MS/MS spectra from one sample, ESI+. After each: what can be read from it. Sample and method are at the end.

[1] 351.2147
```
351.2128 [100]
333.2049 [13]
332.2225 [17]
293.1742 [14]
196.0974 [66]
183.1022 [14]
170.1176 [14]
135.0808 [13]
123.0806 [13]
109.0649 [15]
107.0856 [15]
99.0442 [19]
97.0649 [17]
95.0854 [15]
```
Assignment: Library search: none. Formula: undetermined. Losses from the precursor: H2O to 333.2049. By mass alone: 170.1176 C9H16NO2+, 135.0808 C9H11O+, 123.0806 C8H11O+, 109.0649 C7H9O+, 107.0856 C8H11+, 99.0442 C5H7O2+, 97.0649 C6H9O+, 95.0854 C7H11+. Retention 179 s.

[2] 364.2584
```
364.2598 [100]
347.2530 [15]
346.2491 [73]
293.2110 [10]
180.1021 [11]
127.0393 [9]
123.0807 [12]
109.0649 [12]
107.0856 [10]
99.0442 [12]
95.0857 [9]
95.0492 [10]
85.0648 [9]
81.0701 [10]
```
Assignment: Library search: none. Tentative formulas, best first: C20H34N3O3+ (score 0.80, explains 90%). The first would be C20H33N3O3 as [M+H]+. If C20H34N3O3+: fragments: 346.2491 C20H32N3O2+, 293.2110 C18H29O3+, 180.1021 C10H14NO2+, 127.0393 C6H7O3+, 123.0807 C8H11O+, 109.0649 C7H9O+, 107.0856 C8H11+, 99.0442 C5H7O2+, 95.0857 C7H11+, 95.0492 C6H7O+, 85.0648 C5H9O+, 81.0701 C6H9+. Losses from the precursor: H2O to 346.2491. Retention 179 s.

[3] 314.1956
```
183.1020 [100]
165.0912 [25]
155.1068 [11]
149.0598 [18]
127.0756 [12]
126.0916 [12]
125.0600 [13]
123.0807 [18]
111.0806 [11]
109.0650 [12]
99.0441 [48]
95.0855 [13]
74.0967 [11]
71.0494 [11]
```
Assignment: Tentative composition C16H28NO5+. Confidence 0.59. Retention 180 s.
Peak assignments: m/z 183.1020 C10H15O3+ (C6H13NO2 lost) | m/z 165.0912 C10H13O2+ (C6H15NO3 lost) | m/z 155.1068 C9H15O2+ (C7H13NO3 lost) | m/z 149.0598 C9H9O2+ (C7H19NO3 lost) | m/z 127.0756 C7H11O2+ (C9H17NO3 lost) | m/z 125.0600 C7H9O2+ (C9H19NO3 lost) | m/z 123.0807 C8H11O+ (C8H17NO4 lost) | m/z 111.0806 C7H11O+ | m/z 109.0650 C7H9O+ | m/z 99.0441 C5H7O2+ | m/z 95.0855 C7H11+ | m/z 71.0494 C4H7O+

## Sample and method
Sample origin: Homo sapiens
Instrument: Q Exactive
Study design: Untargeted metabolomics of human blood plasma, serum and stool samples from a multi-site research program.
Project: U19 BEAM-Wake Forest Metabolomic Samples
Keywords: Serum, Plasma, Fecal
